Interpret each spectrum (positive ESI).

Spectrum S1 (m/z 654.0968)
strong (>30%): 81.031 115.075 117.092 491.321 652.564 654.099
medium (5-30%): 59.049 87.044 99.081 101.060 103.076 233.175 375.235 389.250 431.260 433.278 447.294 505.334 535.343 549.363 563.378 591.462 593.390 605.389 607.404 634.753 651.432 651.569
By mass alone: 117.092 C6H13O2+, 103.076 C5H11O2+, 101.060 C5H9O2+, 99.081 C6H11O+, 87.044 C4H7O2+, 59.049 C3H7O+. Elutes at 2140 s.

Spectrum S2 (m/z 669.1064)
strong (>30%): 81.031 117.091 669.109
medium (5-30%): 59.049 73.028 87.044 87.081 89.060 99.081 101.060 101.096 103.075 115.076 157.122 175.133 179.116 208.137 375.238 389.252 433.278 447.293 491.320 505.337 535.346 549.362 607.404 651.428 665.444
By mass alone: 157.122 C9H17O2+, 117.091 C6H13O2+, 115.076 C6H11O2+, 103.075 C5H11O2+, 101.096 C6H13O+, 101.060 C5H9O2+, 99.081 C6H11O+, 89.060 C4H9O2+, 87.081 C5H11O+, 87.044 C4H7O2+, 73.028 C3H5O2+, 59.049 C3H7O+. Elutes at 2124 s.

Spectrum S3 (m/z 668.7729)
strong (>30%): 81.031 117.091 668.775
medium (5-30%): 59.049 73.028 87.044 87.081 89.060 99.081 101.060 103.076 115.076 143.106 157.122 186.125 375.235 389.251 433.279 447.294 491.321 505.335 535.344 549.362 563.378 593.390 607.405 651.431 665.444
By mass alone: 117.091 C6H13O2+, 115.076 C6H11O2+, 103.076 C5H11O2+, 101.060 C5H9O2+, 99.081 C6H11O+, 89.060 C4H9O2+, 87.081 C5H11O+, 87.044 C4H7O2+, 73.028 C3H5O2+, 59.049 C3H7O+. Elutes at 2123 s.

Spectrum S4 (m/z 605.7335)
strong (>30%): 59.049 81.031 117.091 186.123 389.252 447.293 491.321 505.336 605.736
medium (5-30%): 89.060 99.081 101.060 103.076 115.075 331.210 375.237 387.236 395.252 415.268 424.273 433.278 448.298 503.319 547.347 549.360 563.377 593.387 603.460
By mass alone: 117.091 C6H13O2+, 103.076 C5H11O2+, 101.060 C5H9O2+, 99.081 C6H11O+, 89.060 C4H9O2+, 59.049 C3H7O+. Elutes at 2153 s.

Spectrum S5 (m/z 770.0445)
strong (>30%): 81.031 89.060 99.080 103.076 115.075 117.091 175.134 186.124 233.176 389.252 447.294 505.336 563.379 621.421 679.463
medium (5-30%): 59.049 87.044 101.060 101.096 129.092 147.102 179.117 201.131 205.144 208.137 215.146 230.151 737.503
By mass alone: 147.102 C7H15O3+, 129.092 C7H13O2+, 117.091 C6H13O2+, 115.075 C6H11O2+, 103.076 C5H11O2+, 101.096 C6H13O+, 101.060 C5H9O2+, 99.080 C6H11O+, 89.060 C4H9O2+, 87.044 C4H7O2+, 59.049 C3H7O+. Elutes at 2122 s.

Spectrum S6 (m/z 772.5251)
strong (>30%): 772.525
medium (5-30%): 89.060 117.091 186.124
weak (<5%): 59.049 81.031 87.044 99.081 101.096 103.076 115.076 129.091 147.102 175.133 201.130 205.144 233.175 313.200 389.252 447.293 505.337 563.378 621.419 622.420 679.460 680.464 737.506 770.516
By mass alone: 147.102 C7H15O3+, 129.091 C7H13O2+, 117.091 C6H13O2+, 115.076 C6H11O2+, 103.076 C5H11O2+, 101.096 C6H13O+, 99.081 C6H11O+, 89.060 C4H9O2+, 87.044 C4H7O2+, 59.049 C3H7O+. Elutes at 2138 s.

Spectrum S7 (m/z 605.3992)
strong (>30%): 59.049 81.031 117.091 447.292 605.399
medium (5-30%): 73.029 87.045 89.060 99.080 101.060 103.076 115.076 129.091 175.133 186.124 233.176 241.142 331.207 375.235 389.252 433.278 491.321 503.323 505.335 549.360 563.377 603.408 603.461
By mass alone: 129.091 C7H13O2+, 117.091 C6H13O2+, 115.076 C6H11O2+, 101.060 C5H9O2+, 99.080 C6H11O+, 89.060 C4H9O2+, 87.045 C4H7O2+, 73.029 C3H5O2+, 59.049 C3H7O+. Elutes at 2152 s.

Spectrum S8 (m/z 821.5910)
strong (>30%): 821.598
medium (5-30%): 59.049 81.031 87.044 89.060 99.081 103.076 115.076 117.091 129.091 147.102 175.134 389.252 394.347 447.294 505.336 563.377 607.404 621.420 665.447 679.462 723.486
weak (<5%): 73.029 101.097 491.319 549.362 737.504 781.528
By mass alone: 147.102 C7H15O3+, 129.091 C7H13O2+, 117.091 C6H13O2+, 115.076 C6H11O2+, 103.076 C5H11O2+, 101.097 C6H13O+, 99.081 C6H11O+, 89.060 C4H9O2+, 87.044 C4H7O2+, 73.029 C3H5O2+, 59.049 C3H7O+. Elutes at 2160 s.

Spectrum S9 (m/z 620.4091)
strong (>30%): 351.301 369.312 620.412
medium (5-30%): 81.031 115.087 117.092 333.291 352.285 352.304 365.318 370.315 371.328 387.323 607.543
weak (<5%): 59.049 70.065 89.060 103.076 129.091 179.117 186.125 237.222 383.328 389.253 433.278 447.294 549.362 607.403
By mass alone: 117.092 C6H13O2+, 115.087 C5H11N2O+, 103.076 C5H11O2+, 89.060 C4H9O2+, 70.065 C4H8N+, 59.049 C3H7O+. Elutes at 2148 s.

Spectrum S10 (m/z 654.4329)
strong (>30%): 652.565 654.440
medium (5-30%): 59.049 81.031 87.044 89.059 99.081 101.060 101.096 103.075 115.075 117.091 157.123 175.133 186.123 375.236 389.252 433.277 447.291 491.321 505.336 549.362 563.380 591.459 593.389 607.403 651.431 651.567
By mass alone: 157.123 C9H17O2+, 117.091 C6H13O2+, 115.075 C6H11O2+, 101.096 C6H13O+, 101.060 C5H9O2+, 99.081 C6H11O+, 89.059 C4H9O2+, 87.044 C4H7O2+, 59.049 C3H7O+. Elutes at 2151 s.

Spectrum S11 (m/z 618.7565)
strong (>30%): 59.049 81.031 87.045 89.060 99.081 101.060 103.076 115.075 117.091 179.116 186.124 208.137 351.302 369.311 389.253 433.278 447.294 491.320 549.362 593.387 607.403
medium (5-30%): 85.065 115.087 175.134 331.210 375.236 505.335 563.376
By mass alone: 117.091 C6H13O2+, 115.087 C5H11N2O+, 115.075 C6H11O2+, 103.076 C5H11O2+, 101.060 C5H9O2+, 99.081 C6H11O+, 89.060 C4H9O2+, 87.045 C4H7O2+, 85.065 C5H9O+, 59.049 C3H7O+. Elutes at 2132 s.

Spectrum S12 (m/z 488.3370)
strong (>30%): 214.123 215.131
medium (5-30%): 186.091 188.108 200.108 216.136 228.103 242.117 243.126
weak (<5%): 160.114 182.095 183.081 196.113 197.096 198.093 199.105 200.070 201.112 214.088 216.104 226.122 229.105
Ion formula probably C29H46NO5+. Estimated probability 0.57. Elutes at 2124 s.
Assigned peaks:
  186.091 C12H12NO+
  188.108 C12H14NO+
  200.108 C13H14NO+
  214.123 C14H16NO+
  215.131 C14H17NO+•
  226.122 C15H16NO+
  228.103 C14H14NO2+
  242.117 C15H16NO2+
  243.126 C15H17NO2+•

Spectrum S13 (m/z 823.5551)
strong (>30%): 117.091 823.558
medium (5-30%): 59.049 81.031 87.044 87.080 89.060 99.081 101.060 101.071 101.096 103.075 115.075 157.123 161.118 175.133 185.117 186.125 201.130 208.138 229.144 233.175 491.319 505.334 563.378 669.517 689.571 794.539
By mass alone: 117.091 C6H13O2+, 115.075 C6H11O2+, 103.075 C5H11O2+, 101.096 C6H13O+, 101.071 C4H9N2O+, 101.060 C5H9O2+, 99.081 C6H11O+, 89.060 C4H9O2+, 87.080 C5H11O+, 87.044 C4H7O2+, 59.049 C3H7O+. Elutes at 2127 s.

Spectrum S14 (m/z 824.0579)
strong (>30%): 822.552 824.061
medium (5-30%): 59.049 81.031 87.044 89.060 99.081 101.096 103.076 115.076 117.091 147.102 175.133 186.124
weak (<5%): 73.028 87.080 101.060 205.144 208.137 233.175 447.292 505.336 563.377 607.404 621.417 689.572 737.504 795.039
By mass alone: 147.102 C7H15O3+, 117.091 C6H13O2+, 115.076 C6H11O2+, 103.076 C5H11O2+, 101.096 C6H13O+, 101.060 C5H9O2+, 99.081 C6H11O+, 89.060 C4H9O2+, 87.080 C5H11O+, 87.044 C4H7O2+, 73.028 C3H5O2+, 59.049 C3H7O+. Elutes at 2150 s.

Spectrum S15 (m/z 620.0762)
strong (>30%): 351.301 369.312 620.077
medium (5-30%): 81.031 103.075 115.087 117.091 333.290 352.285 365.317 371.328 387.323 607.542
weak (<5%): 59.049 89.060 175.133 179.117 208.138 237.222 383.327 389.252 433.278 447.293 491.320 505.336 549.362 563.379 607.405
By mass alone: 117.091 C6H13O2+, 115.087 C5H11N2O+, 103.075 C5H11O2+, 89.060 C4H9O2+, 59.049 C3H7O+. Elutes at 2145 s.

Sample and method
Organism or sample type: Streptomyces
Instrument: maXis
Preparation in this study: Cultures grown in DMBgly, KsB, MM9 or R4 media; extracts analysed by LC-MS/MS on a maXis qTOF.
Strain: SW4
Medium: R4
Title: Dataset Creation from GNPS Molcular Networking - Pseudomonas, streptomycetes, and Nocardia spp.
Keywords: paired omics, Pseudomonas, Nocardia, Streptomycetes
Repository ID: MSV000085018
